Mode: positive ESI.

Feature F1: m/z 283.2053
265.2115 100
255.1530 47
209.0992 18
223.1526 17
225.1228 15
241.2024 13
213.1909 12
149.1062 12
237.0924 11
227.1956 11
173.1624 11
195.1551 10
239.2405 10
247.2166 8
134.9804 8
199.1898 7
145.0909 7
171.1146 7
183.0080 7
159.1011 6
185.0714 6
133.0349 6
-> Tentative composition C20H27O+. This scan alone may not settle the call. Some main peaks are unassigned, so the spectrum may be mixed. Elutes at 4947 s. CE 35.

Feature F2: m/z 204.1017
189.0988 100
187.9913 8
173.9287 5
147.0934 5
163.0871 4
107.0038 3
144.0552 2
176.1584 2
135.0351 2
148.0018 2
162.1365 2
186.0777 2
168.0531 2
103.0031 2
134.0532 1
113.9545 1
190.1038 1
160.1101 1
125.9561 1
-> The ion is C12H14NO2+. This scan alone may not settle the call. Some main peaks are unassigned, so the spectrum may be mixed. Elutes at 4948 s. CE 35.

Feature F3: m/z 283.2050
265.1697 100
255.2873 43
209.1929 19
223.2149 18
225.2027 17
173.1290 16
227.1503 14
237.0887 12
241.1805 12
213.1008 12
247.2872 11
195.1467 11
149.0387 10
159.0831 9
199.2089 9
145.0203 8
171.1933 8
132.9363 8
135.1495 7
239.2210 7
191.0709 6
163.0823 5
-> Tentative composition C20H27O+. This scan alone may not settle the call. Some main peaks are unassigned, so the spectrum may be mixed. Elutes at 4949 s. CE 35.

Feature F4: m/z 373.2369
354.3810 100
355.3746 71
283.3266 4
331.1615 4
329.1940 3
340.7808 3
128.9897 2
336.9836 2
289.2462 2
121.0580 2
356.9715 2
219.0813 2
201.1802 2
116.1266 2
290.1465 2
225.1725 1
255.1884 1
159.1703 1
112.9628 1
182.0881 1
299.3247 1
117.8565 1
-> The ion is C23H33O4+. This scan alone may not settle the call. Some main peaks are unassigned, so the spectrum may be mixed. Elutes at 4949 s. CE 35.

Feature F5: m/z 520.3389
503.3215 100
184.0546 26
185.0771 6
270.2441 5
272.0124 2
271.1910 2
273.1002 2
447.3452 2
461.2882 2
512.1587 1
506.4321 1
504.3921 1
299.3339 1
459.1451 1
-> Tentative composition C26H51NO7P+. This scan alone may not settle the call. Some main peaks are unassigned, so the spectrum may be mixed. Elutes at 4949 s. CE 35.

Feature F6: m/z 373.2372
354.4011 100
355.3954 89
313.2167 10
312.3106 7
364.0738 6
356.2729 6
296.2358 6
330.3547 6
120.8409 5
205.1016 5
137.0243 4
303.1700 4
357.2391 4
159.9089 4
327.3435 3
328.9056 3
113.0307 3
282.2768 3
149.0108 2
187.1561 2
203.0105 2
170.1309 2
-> The ion is C23H33O4+. This scan alone may not settle the call. Some main peaks are unassigned, so the spectrum may be mixed. Elutes at 4951 s. CE 35.

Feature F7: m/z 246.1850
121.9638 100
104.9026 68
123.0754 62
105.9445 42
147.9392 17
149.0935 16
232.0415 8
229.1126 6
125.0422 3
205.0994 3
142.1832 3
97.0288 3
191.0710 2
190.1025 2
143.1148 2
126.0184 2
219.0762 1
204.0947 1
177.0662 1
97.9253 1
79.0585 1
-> The ion is C16H24NO+. This scan alone may not settle the call. Some main peaks are unassigned, so the spectrum may be mixed. Elutes at 4953 s. CE 35.

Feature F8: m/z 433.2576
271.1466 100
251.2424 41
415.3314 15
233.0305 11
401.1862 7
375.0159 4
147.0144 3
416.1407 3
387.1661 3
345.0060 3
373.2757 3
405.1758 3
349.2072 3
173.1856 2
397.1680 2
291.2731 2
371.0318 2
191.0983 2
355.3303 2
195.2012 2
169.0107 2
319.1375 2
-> The ion is C25H37O6+. This scan alone may not settle the call. Some main peaks are unassigned, so the spectrum may be mixed. Elutes at 4953 s. CE 35.

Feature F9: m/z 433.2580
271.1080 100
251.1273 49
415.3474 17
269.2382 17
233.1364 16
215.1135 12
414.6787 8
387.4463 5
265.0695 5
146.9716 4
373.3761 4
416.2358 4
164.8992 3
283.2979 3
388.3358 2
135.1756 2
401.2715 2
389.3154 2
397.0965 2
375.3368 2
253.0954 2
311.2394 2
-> The ion is C25H37O6+. This scan alone may not settle the call. Some main peaks are unassigned, so the spectrum may be mixed. Elutes at 4955 s. CE 35.

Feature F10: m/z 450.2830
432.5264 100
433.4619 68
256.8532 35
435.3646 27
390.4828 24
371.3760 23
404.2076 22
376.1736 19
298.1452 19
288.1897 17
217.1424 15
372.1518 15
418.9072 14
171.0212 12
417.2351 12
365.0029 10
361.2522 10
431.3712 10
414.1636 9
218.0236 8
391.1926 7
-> Tentative composition C25H40NO6+. This ion alone may not settle the call. Some main peaks are unassigned, so the spectrum may be mixed. Elutes at 4955 s. CE 35.

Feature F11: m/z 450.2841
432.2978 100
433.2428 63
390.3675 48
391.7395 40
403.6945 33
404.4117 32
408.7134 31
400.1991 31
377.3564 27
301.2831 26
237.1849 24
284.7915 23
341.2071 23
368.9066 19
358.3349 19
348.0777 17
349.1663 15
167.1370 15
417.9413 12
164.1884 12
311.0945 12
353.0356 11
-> Tentative composition C25H40NO6+. This ion alone may not settle the call. Some main peaks are unassigned, so the spectrum may be mixed. Elutes at 4957 s. CE 35.

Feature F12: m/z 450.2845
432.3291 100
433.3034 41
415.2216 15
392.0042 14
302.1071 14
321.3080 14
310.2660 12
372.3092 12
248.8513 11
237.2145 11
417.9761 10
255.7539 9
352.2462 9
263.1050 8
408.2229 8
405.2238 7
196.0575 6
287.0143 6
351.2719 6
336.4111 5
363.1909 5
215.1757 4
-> The ion is C25H40NO6+. This ion alone may not settle the call. Some main peaks are unassigned, so the spectrum may be mixed. Elutes at 4959 s. CE 35.

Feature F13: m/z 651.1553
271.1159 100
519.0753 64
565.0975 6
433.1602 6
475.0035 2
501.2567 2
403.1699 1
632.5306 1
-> The ion is C29H31O17+. This scan alone may not settle the call. Elutes at 4959 s. CE 35.

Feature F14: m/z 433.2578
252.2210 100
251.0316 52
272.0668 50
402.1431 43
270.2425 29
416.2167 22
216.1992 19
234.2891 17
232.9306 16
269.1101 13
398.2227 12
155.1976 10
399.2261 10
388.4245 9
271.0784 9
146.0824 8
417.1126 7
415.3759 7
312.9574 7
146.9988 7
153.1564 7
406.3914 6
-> The ion is C25H37O6+. This scan alone may not settle the call. Some main peaks are unassigned, so the spectrum may be mixed. Elutes at 4959 s. CE 35.

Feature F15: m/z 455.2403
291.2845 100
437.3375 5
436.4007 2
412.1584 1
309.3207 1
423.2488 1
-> Tentative composition C25H36NaO6+. This scan alone may not settle the call. Some main peaks are unassigned, so the spectrum may be mixed. Elutes at 4960 s. CE 35.

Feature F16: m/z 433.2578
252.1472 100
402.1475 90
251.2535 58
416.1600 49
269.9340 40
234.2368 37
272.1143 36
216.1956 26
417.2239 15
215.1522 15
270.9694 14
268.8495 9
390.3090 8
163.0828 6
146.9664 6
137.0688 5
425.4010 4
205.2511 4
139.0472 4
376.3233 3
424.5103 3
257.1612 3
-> The ion is C25H37O6+. This scan alone may not settle the call. Some main peaks are unassigned, so the spectrum may be mixed. Elutes at 4961 s. CE 35.

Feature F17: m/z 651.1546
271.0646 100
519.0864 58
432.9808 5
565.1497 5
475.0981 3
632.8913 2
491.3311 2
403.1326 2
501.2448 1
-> The ion is C29H31O17+. This scan alone may not settle the call. Elutes at 4961 s. CE 35.

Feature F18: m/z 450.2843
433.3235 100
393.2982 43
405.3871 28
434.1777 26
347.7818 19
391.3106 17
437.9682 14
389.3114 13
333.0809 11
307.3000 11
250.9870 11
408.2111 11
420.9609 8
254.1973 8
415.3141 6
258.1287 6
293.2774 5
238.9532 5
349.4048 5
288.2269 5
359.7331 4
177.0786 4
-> Tentative composition C25H40NO6+. This ion alone may not settle the call. Some main peaks are unassigned, so the spectrum may be mixed. Elutes at 4962 s. CE 35.

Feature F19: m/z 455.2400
291.1708 100 C19H24NaO+
437.3717 3
436.5300 1
309.3576 1
423.3221 1
382.1196 1
292.1702 1
-> Tentative composition C25H36NaO6+. This scan alone may not settle the call. (p = 0.88). Elutes at 4962 s. CE 35.

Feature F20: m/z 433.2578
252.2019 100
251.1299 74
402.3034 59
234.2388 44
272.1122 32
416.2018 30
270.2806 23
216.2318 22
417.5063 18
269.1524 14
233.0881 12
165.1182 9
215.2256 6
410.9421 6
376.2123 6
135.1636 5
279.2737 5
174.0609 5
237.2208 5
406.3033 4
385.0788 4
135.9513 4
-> The ion is C25H37O6+. This scan alone may not settle the call. Some main peaks are unassigned, so the spectrum may be mixed. Elutes at 4963 s. CE 35.

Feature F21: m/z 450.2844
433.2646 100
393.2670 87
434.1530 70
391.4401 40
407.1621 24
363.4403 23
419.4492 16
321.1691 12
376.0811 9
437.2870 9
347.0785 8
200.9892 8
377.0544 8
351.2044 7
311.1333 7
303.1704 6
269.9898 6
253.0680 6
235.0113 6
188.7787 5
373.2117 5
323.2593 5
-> Tentative composition C25H40NO6+. This ion alone may not settle the call. Elutes at 4963 s. CE 35.

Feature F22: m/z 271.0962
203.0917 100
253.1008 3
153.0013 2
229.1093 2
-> Tentative composition C16H15O4+. This scan alone may not settle the call. Some main peaks are unassigned, so the spectrum may be mixed. Elutes at 4964 s. CE 35.

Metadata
Listed for the study as a whole: Petroselinum crispum, blank sample
Instrument: LTQ-FT (Thermo Fisher Scientific)
This injection: tissue: shoot; cultivar: Paramount; organism: Petroselinum crispum; treatment: greenhouse grown
Title: LC-MS analysis of parsley
